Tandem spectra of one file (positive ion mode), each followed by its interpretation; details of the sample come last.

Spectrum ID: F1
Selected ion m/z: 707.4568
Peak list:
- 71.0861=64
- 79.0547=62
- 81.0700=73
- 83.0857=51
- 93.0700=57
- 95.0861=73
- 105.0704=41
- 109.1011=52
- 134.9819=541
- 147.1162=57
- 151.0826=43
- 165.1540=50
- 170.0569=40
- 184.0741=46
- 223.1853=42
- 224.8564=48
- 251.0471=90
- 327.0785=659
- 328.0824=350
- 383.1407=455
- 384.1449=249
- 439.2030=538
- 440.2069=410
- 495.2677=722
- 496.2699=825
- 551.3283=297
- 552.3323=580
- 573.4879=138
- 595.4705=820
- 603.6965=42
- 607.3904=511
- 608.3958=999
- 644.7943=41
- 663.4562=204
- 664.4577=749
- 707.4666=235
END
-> Fragments with one fitting formula: 109.1011 C8H13+, 95.0861 C7H11+, 93.0700 C7H9+, 83.0857 C6H11+, 81.0700 C6H9+, 79.0547 C6H7+, 71.0861 C5H11+. Retention time: 840 s.

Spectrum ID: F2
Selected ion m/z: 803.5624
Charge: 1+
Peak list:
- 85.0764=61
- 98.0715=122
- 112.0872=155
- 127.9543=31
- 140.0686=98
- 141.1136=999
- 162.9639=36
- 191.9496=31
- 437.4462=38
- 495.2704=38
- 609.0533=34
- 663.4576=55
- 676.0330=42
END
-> Fragments with one fitting formula: 141.1136 C6H13N4+, 112.0872 C5H10N3+, 98.0715 C4H8N3+, 85.0764 C4H9N2+. Retention time: 841 s.

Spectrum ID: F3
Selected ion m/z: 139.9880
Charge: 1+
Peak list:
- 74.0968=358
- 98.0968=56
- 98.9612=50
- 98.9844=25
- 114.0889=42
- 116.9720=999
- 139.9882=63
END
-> No annotation. Retention time: 842 s.

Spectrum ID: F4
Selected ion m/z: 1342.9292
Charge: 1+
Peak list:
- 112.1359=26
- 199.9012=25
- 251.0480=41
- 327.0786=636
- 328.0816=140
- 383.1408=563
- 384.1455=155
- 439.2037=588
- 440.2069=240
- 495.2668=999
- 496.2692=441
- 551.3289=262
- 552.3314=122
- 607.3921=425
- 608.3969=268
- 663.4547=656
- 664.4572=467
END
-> Best ion formula, uncertain: C84H130NO8P2+. Another ion of the same compound would help confirm this. Retention time: 843 s.

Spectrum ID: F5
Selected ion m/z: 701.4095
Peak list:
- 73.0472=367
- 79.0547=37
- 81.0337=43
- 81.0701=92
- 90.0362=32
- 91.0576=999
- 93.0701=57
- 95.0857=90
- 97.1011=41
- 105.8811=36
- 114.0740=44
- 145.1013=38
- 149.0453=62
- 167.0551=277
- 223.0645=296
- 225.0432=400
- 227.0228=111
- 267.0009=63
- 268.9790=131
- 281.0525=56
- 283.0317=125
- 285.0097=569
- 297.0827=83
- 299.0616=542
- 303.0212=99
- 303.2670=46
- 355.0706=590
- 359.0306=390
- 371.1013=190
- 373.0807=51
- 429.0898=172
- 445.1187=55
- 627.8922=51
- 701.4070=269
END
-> Fragments with one fitting formula: 95.0857 C7H11+, 93.0701 C7H9+, 81.0701 C6H9+. Retention time: 846 s.

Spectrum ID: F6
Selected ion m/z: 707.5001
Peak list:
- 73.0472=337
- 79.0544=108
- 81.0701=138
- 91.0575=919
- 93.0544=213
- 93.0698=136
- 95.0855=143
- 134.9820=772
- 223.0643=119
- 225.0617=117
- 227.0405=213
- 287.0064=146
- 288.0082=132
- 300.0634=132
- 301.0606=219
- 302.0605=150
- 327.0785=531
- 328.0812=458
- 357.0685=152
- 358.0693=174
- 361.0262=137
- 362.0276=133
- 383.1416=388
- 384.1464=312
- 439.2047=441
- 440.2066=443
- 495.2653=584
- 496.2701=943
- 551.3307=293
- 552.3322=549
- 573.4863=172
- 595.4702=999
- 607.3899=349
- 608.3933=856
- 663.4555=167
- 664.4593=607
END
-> Fragments with one fitting formula: 95.0855 C7H11+, 93.0698 C7H9+, 93.0544 C3H9O3+, 81.0701 C6H9+, 79.0544 C6H7+. Retention time: 847 s.

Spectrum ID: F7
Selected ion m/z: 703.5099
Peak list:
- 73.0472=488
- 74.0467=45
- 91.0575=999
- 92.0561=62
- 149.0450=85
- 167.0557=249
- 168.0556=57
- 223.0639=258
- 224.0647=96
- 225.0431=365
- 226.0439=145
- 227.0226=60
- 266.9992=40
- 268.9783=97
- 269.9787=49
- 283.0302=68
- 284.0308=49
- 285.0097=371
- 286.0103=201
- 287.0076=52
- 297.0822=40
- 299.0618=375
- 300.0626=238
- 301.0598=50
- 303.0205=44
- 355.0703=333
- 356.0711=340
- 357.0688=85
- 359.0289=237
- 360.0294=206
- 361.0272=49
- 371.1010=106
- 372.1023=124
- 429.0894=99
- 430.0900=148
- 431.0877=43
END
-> Reads as siloxane background ion. Estimated probability 0.95. Retention time: 847 s.

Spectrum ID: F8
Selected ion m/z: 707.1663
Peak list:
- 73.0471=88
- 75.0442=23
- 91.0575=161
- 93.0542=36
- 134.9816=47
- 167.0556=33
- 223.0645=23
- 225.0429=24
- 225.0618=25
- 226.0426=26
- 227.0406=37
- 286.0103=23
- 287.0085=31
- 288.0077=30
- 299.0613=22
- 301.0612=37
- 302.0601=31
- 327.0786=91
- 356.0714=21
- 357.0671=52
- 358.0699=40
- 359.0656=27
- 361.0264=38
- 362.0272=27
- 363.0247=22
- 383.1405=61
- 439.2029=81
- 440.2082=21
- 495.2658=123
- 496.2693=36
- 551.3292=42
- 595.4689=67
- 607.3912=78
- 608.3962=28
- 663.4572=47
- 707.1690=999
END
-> Fragments with one fitting formula: 93.0542 C3H9O3+, 75.0442 C3H7O2+. Retention time: 848 s.

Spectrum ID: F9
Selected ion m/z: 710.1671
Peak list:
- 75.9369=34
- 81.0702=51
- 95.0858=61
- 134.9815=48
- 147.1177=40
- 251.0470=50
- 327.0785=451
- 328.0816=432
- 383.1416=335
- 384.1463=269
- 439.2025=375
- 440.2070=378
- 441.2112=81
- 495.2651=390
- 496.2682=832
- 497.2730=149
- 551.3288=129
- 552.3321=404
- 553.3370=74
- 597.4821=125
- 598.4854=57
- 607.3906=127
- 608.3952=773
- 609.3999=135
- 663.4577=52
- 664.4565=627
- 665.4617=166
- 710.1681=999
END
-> Fragments with one fitting formula: 95.0858 C7H11+, 81.0702 C6H9+. Retention time: 850 s.

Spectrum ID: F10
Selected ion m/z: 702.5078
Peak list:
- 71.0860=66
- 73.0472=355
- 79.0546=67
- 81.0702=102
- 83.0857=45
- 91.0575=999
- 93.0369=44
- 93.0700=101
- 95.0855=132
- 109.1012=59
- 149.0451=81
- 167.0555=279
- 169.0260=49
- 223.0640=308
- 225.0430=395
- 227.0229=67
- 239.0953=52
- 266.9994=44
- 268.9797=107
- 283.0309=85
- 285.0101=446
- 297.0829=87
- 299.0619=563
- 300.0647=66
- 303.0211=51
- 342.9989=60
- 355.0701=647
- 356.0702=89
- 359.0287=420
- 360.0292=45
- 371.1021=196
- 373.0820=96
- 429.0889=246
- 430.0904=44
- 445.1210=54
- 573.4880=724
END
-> Reads as siloxane background ion. Estimated probability 0.95. Retention time: 851 s.

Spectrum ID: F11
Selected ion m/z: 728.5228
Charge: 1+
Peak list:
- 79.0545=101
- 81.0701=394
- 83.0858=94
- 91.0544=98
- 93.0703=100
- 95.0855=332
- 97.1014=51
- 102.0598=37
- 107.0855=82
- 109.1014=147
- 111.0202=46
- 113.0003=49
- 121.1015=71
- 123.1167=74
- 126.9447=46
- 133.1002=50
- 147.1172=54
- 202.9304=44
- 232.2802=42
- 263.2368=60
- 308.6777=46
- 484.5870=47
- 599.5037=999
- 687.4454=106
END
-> [M+NH4]+ of C40H71O8P; probably CCCCCC=CCC=CCCCCCCCC(=O)OCC(COP(=O)(O)OC)OC(=O)CCCCCCCC=CCC=CCCCCC or a near isomer. Estimated probability 0.72. Retention time: 862 s.
Peak assignments: 599.5037 C39H67O4+ | 263.2368 C18H31O+ | 147.1172 C11H15+ | 123.1167 C9H15+ | 121.1015 C9H13+ | 113.0003 CH6O4P+ | 111.0202 C2H8O3P+ | 109.1014 C8H13+ | 107.0855 C8H11+ | 97.1014 C7H13+ | 95.0855 C7H11+ | 93.0703 C7H9+ | 91.0544 C7H7+ | 83.0858 C6H11+ | 81.0701 C6H9+ | 79.0545 C6H7+
Structure candidates for C40H71O8P [M+NH4]+, most likely first: CCCCCC=CCC=CCCCCCCCC(=O)OCC(COP(=O)(O)OC)OC(=O)CCCCCCCC=CCC=CCCCCC, p=0.72 | CCC=CCC=CCC=CCCCCCCCCCC(=O)OC(COC(=O)CCCCCCCC=CCCCCCC)COP(=O)(O)OC, p=0.03 | other, p=0.25

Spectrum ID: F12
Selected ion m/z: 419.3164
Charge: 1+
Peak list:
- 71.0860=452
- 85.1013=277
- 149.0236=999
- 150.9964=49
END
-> [M+H]+ of C26H42O4; probably Diisononyl phthalate, CC(C)CCCCCCOC(=O)c1ccccc1C(=O)OCCCCCCC(C)C or a near isomer. Likely class: Benzene and substituted derivatives. Estimated probability 0.83. Retention time: 867 s.
Peak assignments: 149.0236 C8H5O3+ | 85.1013 C6H13+ | 71.0860 C5H11+
Structure candidates for C26H42O4 [M+H]+, most likely first: Diisononyl phthalate, CC(C)CCCCCCOC(=O)c1ccccc1C(=O)OCCCCCCC(C)C, p=0.42 | Bis(3,5,5-trimethylhexyl) phthalate, CC(CCOC(=O)c1ccccc1C(=O)OCCC(C)CC(C)(C)C)CC(C)(C)C, p=0.09 | bis(2,4-dimethylheptyl) benzene-1,2-dicarboxylate, CCCC(C)CC(C)COC(=O)c1ccccc1C(=O)OCC(C)CC(C)CCC, p=0.05 | Dinonyl phthalate, CCCCCCCCCOC(=O)c1ccccc1C(=O)OCCCCCCCCC, p=0.04 | other, p=0.40

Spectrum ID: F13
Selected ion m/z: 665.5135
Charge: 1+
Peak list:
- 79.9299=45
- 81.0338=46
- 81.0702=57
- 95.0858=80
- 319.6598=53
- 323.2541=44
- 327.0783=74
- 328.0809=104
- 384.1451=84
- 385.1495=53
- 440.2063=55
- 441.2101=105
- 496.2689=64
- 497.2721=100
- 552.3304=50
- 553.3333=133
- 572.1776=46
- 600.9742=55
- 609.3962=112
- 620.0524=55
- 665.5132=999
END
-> Best ion formula, uncertain: C41H70NaO5+. Another ion of the same compound would help confirm this. Retention time: 876 s.

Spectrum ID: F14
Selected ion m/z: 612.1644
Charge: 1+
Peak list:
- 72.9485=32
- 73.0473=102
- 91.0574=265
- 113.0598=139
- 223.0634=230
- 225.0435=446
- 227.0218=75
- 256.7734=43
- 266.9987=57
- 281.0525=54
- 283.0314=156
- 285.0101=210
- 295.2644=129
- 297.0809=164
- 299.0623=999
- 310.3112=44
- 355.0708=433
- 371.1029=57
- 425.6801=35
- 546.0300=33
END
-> Reads as siloxane background ion. Estimated probability 0.95. Retention time: 879 s.

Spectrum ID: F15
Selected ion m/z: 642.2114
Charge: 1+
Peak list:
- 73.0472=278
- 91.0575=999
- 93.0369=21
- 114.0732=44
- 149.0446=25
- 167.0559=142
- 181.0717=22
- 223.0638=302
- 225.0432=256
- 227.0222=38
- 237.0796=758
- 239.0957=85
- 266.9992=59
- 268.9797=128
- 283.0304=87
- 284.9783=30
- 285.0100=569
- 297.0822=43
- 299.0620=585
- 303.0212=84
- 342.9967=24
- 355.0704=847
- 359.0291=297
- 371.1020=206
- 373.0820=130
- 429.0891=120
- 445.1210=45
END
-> Reads as siloxane background ion. Estimated probability 0.95. Retention time: 882 s.

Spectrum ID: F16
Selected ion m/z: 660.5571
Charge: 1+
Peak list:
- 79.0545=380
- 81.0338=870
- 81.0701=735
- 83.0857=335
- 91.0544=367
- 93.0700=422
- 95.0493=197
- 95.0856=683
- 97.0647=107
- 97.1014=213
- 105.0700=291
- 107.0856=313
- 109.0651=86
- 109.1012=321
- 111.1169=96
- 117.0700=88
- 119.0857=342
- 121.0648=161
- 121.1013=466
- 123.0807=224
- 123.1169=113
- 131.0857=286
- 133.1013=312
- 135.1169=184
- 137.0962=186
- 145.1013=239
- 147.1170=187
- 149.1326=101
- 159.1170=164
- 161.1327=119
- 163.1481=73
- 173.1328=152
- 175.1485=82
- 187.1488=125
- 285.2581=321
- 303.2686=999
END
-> Ion C41H74NO5+, likely [M+NH4]+ of C41H70O5; structure open. Estimated probability 0.92. Retention time: 883 s.
Peak assignments: 303.2686 C21H35O+ | 285.2581 C21H33+ | 187.1488 C14H19+ | 175.1485 C13H19+ | 173.1328 C13H17+ | 163.1481 C12H19+ | 161.1327 C12H17+ | 159.1170 C12H15+ | 149.1326 C11H17+ | 147.1170 C11H15+ | 145.1013 C11H13+ | 137.0962 C9H13O+ | 135.1169 C10H15+ | 133.1013 C10H13+ | 131.0857 C10H11+ | 123.1169 C9H15+ | 123.0807 C8H11O+ | 121.1013 C9H13+ | 121.0648 C8H9O+ | 119.0857 C9H11+ | 117.0700 C9H9+ | 111.1169 C8H15+ | 109.1012 C8H13+ | 109.0651 C7H9O+ | 107.0856 C8H11+ | 105.0700 C8H9+ | 97.1014 C7H13+ | 97.0647 C6H9O+ | 95.0856 C7H11+ | 95.0493 C6H7O+ | 93.0700 C7H9+ | 91.0544 C7H7+ | 83.0857 C6H11+ | 81.0701 C6H9+ | 81.0338 C5H5O+ | 79.0545 C6H7+

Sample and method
Mass spectrometer: Q Exactive
Sample: method: C18 chromatography, positive mode, Q Exactive; run type: blank
Study: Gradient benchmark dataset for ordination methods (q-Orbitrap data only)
